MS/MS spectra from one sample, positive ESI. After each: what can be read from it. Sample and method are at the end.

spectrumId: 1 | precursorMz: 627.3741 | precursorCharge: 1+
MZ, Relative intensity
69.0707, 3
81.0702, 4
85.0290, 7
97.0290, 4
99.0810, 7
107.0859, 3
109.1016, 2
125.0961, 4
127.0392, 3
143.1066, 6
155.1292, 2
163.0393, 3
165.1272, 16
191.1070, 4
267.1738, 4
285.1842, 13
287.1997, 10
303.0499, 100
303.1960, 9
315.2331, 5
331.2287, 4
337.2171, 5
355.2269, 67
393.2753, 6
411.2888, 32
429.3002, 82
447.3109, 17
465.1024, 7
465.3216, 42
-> Likely formula C33H54O11 ([M+H]+, ion C33H55O11+). Likely class: Steroids and steroid derivatives. Observed at 264 s.
Peaks: 85.0290: C4H5O2+ | 99.0810: C6H11O+ | 143.1066: C8H15O2+ | 165.1272: C11H17O+ | 191.1070: C12H15O2+ | 285.1842: C19H25O2+ | 287.1997: C19H27O2+ | 303.0499: C15H11O7+ | 303.1960: C19H27O3+ | 315.2331: C21H31O2+ | 337.2171: C23H29O2+ | 429.3002: C27H41O4+ | 447.3109: C27H43O5+ | 465.3216: C27H45O6+

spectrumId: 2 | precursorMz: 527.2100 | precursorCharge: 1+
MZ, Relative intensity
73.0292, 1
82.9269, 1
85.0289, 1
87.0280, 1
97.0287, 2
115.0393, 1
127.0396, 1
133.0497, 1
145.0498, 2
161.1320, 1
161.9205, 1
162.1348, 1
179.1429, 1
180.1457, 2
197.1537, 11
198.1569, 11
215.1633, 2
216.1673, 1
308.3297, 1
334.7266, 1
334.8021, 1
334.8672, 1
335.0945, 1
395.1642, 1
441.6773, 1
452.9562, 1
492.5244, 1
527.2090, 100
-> Tentative composition C23H36NaO12+. Observed at 280 s.
Peaks: 73.0292: C3H5O2+ | 85.0289: C4H5O2+ | 97.0287: C5H5O2+ | 115.0393: C5H7O3+ | 127.0396: C6H7O3+ | 133.0497: C5H9O4+ | 145.0498: C6H9O4+ | 161.1320: C12H17+ | 179.1429: C12H19O+ | 197.1537: C12H21O2+ | 215.1633: C12H23O3+ | 335.0945: C11H20NaO10+ | 527.2090: C23H36NaO12+ (precursor)
Structure candidates for C23H36O12 [M+Na]+, most likely first: COc1ccc(CCCCOC2OC(CO)C(OC3OC(CO)C(O)C(O)C3O)C(O)C2O)cc1, p=14% | not listed, p=86%

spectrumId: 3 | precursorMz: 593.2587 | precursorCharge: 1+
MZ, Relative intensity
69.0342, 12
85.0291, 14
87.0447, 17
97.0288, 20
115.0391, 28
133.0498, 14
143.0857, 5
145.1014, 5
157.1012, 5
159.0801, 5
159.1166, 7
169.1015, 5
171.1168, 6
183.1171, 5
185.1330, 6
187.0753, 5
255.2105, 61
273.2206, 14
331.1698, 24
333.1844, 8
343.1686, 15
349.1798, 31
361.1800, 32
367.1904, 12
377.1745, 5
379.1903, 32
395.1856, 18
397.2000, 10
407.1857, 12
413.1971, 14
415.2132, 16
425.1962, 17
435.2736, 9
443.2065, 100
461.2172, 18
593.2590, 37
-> Tentative composition C30H41O12+. Observed at 291 s.
Peaks: 69.0342: C4H5O+ | 85.0291: C4H5O2+ | 87.0447: C4H7O2+ | 97.0288: C5H5O2+ | 115.0391: C5H7O3+ | 133.0498: C5H9O4+ | 143.0857: C11H11+ | 145.1014: C11H13+ | 157.1012: C12H13+ | 159.0801: C11H11O+ | 159.1166: C12H15+ | 169.1015: C13H13+ | 171.1168: C13H15+ | 183.1171: C14H15+ | 185.1330: C14H17+ | 187.0753: C12H11O2+ | 255.2105: C19H27+ | 273.2206: C19H29O+ | 333.1844: C23H25O2+ | 349.1798: C23H25O3+ | 367.1904: C23H27O4+ | 379.1903: C24H27O4+ | 395.1856: C24H27O5+ | 397.2000: C24H29O5+ | 413.1971: C24H29O6+ | 415.2132: C24H31O6+ | 425.1962: C25H29O6+ | 443.2065: C25H31O7+ | 461.2172: C25H33O8+ | 593.2590: C30H41O12+ (precursor)

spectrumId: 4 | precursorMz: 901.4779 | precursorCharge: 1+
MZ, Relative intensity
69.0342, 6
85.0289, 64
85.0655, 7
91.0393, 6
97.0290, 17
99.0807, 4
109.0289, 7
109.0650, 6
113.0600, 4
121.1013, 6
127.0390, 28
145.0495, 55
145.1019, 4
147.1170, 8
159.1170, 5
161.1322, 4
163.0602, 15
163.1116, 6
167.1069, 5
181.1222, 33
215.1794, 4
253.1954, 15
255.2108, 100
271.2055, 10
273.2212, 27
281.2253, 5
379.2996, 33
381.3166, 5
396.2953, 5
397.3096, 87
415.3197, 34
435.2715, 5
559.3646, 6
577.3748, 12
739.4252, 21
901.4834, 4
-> [M+H-H2O]+ of C45H74O19; a weak lead is C=C(CCC1(O)OC2CC3C4CCC5CC(OC6OC(CO)C(O)C(O)C6OC6OC(CO)C(O)C(O)C6O)CCC5(C)C4CCC3(C)C2C1C)COC1OC(CO)C(O)C(O)C1O or something close to it. Likely class: Steroids and steroid derivatives. Observed at 281 s.
Peaks: 69.0342: C4H5O+ | 85.0289: C4H5O2+ | 85.0655: C5H9O+ | 91.0393: C3H7O3+ | 97.0290: C5H5O2+ | 99.0807: C6H11O+ | 109.0289: C6H5O2+ | 109.0650: C7H9O+ | 113.0600: C6H9O2+ | 121.1013: C9H13+ | 127.0390: C6H7O3+ | 145.0495: C6H9O4+ | 145.1019: C11H13+ | 147.1170: C11H15+ | 159.1170: C12H15+ | 161.1322: C12H17+ | 163.0602: C6H11O5+ | 163.1116: C11H15O+ | 167.1069: C10H15O2+ | 181.1222: C11H17O2+ | 215.1794: C16H23+ | 253.1954: C19H25+ | 255.2108: C19H27+ | 271.2055: C19H27O+ | 273.2212: C19H29O+ | 281.2253: C21H29+ | 379.2996: C27H39O+ | 381.3166: C27H41O+ | 397.3096: C27H41O2+ | 415.3197: C27H43O3+ | 559.3646: C33H51O7+ | 577.3748: C33H53O8+ | 739.4252: C39H63O13+ | 901.4834: C45H73O18+ (precursor)

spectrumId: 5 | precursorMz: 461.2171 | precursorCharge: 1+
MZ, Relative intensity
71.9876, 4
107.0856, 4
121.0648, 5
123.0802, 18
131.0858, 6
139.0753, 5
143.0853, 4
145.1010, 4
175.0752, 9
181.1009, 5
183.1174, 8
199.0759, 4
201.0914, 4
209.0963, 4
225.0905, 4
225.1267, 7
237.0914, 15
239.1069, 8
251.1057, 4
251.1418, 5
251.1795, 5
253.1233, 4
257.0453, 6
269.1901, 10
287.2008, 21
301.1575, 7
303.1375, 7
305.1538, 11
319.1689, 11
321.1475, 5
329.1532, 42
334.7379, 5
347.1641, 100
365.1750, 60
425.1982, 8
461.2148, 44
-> [M+H]+ of C25H32O8; a weak lead is CC(=O)OC1C(c2ccc(=O)oc2)C2(C)CCC3C(CCC4(O)CC(O)CCC34O)C23OC13 or something close to it. Observed at 269 s.
Peaks: 121.0648: C8H9O+ | 123.0802: C8H11O+ | 131.0858: C10H11+ | 139.0753: C8H11O2+ | 143.0853: C11H11+ | 175.0752: C11H11O2+ | 181.1009: C14H13+ | 183.1174: C14H15+ | 225.0905: C15H13O2+ | 225.1267: C16H17O+ | 237.0914: C16H13O2+ | 239.1069: C16H15O2+ | 251.1057: C17H15O2+ | 251.1795: C19H23+ | 253.1233: C17H17O2+ | 257.0453: C14H9O5+ | 269.1901: C19H25O+ | 287.2008: C19H27O2+ | 301.1575: C22H21O+ | 319.1689: C22H23O2+ | 329.1532: C23H21O2+ | 347.1641: C23H23O3+ | 365.1750: C23H25O4+ loss of C2H8O4 | 425.1982: C25H29O6+ loss of 2 H2O | 461.2148: C25H33O8+ (precursor)
Structure candidates for C25H32O8 [M+H]+, most likely first: CC(=O)OC1C(c2ccc(=O)oc2)C2(C)CCC3C(CCC4(O)CC(O)CCC34O)C23OC13, p=39% | CC(=O)OC1C(c2ccc(=O)oc2)C2C(O)CC3C(CCC4C(O)C(O)CCC43C)C23OC13, p=8% | not listed, p=53%

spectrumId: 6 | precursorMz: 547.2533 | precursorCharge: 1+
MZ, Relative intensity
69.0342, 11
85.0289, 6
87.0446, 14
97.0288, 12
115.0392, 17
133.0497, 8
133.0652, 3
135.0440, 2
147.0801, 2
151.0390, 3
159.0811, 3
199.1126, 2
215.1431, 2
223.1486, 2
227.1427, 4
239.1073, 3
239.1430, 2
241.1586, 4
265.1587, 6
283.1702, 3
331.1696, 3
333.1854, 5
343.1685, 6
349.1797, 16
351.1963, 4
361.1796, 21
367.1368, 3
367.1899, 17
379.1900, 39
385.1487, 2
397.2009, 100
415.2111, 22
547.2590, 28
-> Likely formula C29H38O10 ([M+H]+, ion C29H39O10+). Likely class: Steroids and steroid derivatives. Observed at 268 s.
Peaks: 69.0342: C4H5O+ | 85.0289: C4H5O2+ | 87.0446: C4H7O2+ | 97.0288: C5H5O2+ | 115.0392: C5H7O3+ | 133.0497: C5H9O4+ | 241.1586: C17H21O+ | 265.1587: C19H21O+ | 333.1854: C23H25O2+ | 349.1797: C23H25O3+ | 351.1963: C23H27O3+ | 367.1899: C23H27O4+ | 379.1900: C24H27O4+ | 397.2009: C24H29O5+ | 415.2111: C24H31O6+ | 547.2590: C29H39O10+ (precursor)

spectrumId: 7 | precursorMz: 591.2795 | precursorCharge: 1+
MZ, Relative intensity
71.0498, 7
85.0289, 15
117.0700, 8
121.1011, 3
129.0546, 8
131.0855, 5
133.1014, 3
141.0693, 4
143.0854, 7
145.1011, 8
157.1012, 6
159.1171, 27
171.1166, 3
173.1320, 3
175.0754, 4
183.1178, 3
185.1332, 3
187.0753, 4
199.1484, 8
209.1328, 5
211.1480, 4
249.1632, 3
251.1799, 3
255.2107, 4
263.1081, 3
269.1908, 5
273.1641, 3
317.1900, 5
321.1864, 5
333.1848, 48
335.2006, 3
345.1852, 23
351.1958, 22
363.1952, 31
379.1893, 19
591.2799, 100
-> Tentative composition C31H43O11+. Observed at 293 s.
Peaks: 71.0498: C4H7O+ | 85.0289: C4H5O2+ | 117.0700: C9H9+ | 121.1011: C9H13+ | 129.0546: C6H9O3+ | 131.0855: C10H11+ | 133.1014: C10H13+ | 141.0693: C11H9+ | 143.0854: C11H11+ | 145.1011: C11H13+ | 157.1012: C12H13+ | 159.1171: C12H15+ | 171.1166: C13H15+ | 173.1320: C13H17+ | 175.0754: C11H11O2+ | 183.1178: C14H15+ | 185.1332: C14H17+ | 187.0753: C12H11O2+ | 199.1484: C15H19+ | 209.1328: C16H17+ | 211.1480: C16H19+ | 249.1632: C19H21+ | 251.1799: C19H23+ | 255.2107: C19H27+ | 263.1081: C18H15O2+ | 269.1908: C19H25O+ | 273.1641: C21H21+ | 317.1900: C23H25O+ | 321.1864: C22H25O2+ | 333.1848: C23H25O2+ | 335.2006: C23H27O2+ | 351.1958: C23H27O3+ | 363.1952: C24H27O3+ | 379.1893: C24H27O4+ | 591.2799: C31H43O11+ (precursor)

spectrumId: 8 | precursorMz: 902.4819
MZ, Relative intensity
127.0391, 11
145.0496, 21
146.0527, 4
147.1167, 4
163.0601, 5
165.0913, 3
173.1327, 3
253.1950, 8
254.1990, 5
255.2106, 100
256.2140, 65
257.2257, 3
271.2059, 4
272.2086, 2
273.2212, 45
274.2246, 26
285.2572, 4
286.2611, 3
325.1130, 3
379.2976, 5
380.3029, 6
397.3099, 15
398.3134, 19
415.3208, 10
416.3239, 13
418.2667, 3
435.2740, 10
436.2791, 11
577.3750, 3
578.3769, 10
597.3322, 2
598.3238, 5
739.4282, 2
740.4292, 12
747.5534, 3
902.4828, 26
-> Ion formula C45H73O18+; adduct and structure open. Likely class: Steroids and steroid derivatives. What was isolated is the M+1 isotope of that ion. Observed at 299 s.

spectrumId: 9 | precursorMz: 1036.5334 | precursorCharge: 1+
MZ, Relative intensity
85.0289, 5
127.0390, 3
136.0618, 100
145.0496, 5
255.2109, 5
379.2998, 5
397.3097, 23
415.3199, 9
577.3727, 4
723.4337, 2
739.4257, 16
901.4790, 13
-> Ion formula C49H82NO22+; adduct and structure open. This scan alone may not settle the call. Observed at 280 s.

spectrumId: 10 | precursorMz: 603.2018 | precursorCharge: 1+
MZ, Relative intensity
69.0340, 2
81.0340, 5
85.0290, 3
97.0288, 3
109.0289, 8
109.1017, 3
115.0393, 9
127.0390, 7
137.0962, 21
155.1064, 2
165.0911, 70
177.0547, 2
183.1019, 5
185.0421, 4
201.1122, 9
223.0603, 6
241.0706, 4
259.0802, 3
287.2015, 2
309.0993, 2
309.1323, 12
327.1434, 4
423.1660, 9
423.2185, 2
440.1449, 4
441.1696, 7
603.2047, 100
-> Tentative composition C28H36NaO13+. This scan alone may not settle the call. Observed at 280 s.
Peaks: 81.0340: C5H5O+ | 97.0288: C5H5O2+ | 109.0289: C6H5O2+ | 109.1017: C8H13+ | 115.0393: C5H7O3+ | 127.0390: C6H7O3+ | 137.0962: C9H13O+ | 165.0911: C10H13O2+ | 183.1019: C10H15O3+ | 185.0421: C6H10NaO5+ | 201.1122: C10H17O4+ | 223.0603: C11H11O5+ | 241.0706: C11H13O6+ | 423.1660: C21H27O9+ | 603.2047: C28H36NaO13+ (precursor)

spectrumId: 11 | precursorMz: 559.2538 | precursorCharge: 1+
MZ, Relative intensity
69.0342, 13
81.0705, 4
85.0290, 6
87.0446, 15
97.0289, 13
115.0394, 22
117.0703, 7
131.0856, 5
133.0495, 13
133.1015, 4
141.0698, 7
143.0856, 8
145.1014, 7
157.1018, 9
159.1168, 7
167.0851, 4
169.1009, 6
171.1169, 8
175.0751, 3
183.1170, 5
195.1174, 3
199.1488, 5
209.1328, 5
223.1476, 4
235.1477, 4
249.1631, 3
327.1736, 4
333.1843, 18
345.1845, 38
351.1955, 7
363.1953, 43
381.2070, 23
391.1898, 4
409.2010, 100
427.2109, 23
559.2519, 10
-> Tentative composition C30H39O10+. Observed at 297 s.
Peaks: 69.0342: C4H5O+ | 81.0705: C6H9+ | 85.0290: C4H5O2+ | 87.0446: C4H7O2+ | 97.0289: C5H5O2+ | 115.0394: C5H7O3+ | 117.0703: C9H9+ | 131.0856: C10H11+ | 133.0495: C5H9O4+ | 141.0698: C11H9+ | 143.0856: C11H11+ | 145.1014: C11H13+ | 157.1018: C12H13+ | 159.1168: C12H15+ | 169.1009: C13H13+ | 171.1169: C13H15+ | 183.1170: C14H15+ | 199.1488: C15H19+ | 209.1328: C16H17+ | 333.1843: C23H25O2+ | 345.1845: C24H25O2+ | 351.1955: C23H27O3+ | 363.1953: C24H27O3+ | 381.2070: C24H29O4+ | 391.1898: C25H27O4+ | 409.2010: C25H29O5+ | 427.2109: C25H31O6+ | 559.2519: C30H39O10+ (precursor)

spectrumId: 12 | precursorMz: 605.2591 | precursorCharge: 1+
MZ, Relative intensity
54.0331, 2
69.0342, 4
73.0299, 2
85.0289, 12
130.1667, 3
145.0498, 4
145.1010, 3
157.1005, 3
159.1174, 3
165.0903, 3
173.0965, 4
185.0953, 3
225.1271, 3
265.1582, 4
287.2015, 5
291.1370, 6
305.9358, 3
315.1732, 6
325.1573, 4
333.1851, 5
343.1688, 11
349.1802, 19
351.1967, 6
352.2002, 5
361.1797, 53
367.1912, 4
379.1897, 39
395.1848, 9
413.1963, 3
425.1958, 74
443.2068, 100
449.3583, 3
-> Tentative composition C31H41O12+. Observed at 272 s.
Peaks: 85.0289: C4H5O2+ | 145.0498: C6H9O4+ | 287.2015: C19H27O2+ | 291.1370: C20H19O2+ | 315.1732: C23H23O+ | 333.1851: C23H25O2+ | 349.1802: C23H25O3+ | 351.1967: C23H27O3+ | 361.1797: C24H25O3+ | 379.1897: C24H27O4+ | 395.1848: C24H27O5+ | 425.1958: C25H29O6+ | 443.2068: C25H31O7+

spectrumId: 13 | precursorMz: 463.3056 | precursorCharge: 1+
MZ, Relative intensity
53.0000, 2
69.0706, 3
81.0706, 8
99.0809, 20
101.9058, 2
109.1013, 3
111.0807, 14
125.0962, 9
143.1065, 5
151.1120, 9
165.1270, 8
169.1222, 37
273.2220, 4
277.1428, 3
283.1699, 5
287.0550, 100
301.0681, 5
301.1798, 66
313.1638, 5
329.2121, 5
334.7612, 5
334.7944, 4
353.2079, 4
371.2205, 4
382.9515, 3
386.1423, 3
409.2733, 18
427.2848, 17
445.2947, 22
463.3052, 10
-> Tentative composition C27H43O6+. This ion alone may not settle the call. Observed at 262 s.
Peaks: 81.0706: C6H9+ | 99.0809: C6H11O+ | 111.0807: C7H11O+ | 125.0962: C8H13O+ | 143.1065: C8H15O2+ | 151.1120: C10H15O+ | 165.1270: C11H17O+ | 169.1222: C10H17O2+ | 273.2220: C19H29O+ | 301.1798: C19H25O3+ | 313.1638: C16H25O6+ | 329.2121: C21H29O3+ | 409.2733: C27H37O3+ loss of 3 H2O | 427.2848: C27H39O4+ loss of 2 H2O | 445.2947: C27H41O5+ loss of H2O | 463.3052: C27H43O6+ (precursor)

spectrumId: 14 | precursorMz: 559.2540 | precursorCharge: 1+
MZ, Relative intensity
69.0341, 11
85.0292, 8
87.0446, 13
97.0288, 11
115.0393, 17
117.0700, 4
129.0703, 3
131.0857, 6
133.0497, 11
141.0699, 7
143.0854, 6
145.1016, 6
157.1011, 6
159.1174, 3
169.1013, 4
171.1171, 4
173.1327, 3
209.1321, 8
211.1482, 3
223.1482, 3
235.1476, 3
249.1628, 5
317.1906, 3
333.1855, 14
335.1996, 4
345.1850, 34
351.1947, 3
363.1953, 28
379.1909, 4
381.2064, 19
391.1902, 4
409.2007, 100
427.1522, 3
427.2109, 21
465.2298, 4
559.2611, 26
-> Tentative composition C30H39O10+. Observed at 273 s.
Peaks: 69.0341: C4H5O+ | 85.0292: C4H5O2+ | 87.0446: C4H7O2+ | 97.0288: C5H5O2+ | 115.0393: C5H7O3+ | 131.0857: C10H11+ | 133.0497: C5H9O4+ | 141.0699: C11H9+ | 143.0854: C11H11+ | 145.1016: C11H13+ | 157.1011: C12H13+ | 171.1171: C13H15+ | 209.1321: C16H17+ | 249.1628: C19H21+ | 333.1855: C23H25O2+ | 345.1850: C24H25O2+ | 363.1953: C24H27O3+ | 381.2064: C24H29O4+ | 409.2007: C25H29O5+ | 427.2109: C25H31O6+

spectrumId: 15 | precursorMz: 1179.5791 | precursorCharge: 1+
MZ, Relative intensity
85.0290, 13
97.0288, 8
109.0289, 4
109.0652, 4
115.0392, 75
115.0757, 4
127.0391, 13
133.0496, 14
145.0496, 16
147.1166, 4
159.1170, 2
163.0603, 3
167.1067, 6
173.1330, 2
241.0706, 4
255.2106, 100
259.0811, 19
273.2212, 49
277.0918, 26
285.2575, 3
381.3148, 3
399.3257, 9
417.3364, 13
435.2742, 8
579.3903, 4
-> [M+H-H2O]+ of C56H92O27; a weak lead is CC1CCC2(OC1)OC1CC3C4CCC5CC(OC6OC(CO)C(OC7OC(CO)C(O)C(OC8OC(CO)C(O)C(O)C8O)C7OC7OC(CO)C(O)C(O)C7OC7OCC(O)C(O)C7O)C(O)C6O)CCC5(C)C4CCC3(C)C1C2C or something close to it. Likely class: Steroids and steroid derivatives. Observed at 291 s.
Peaks: 85.0290: C4H5O2+ | 97.0288: C5H5O2+ | 109.0652: C7H9O+ | 115.0392: C5H7O3+ | 115.0757: C6H11O2+ | 127.0391: C6H7O3+ | 133.0496: C5H9O4+ | 145.0496: C6H9O4+ | 147.1166: C11H15+ | 167.1067: C10H15O2+ | 255.2106: C19H27+ | 259.0811: C11H15O7+ | 273.2212: C19H29O+ | 277.0918: C11H17O8+ | 399.3257: C27H43O2+ | 417.3364: C27H45O3+ | 435.2742: C25H39O6+

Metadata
Sample origin: Gaultheria procumbens
MS platform: Orbitrap Fusion
This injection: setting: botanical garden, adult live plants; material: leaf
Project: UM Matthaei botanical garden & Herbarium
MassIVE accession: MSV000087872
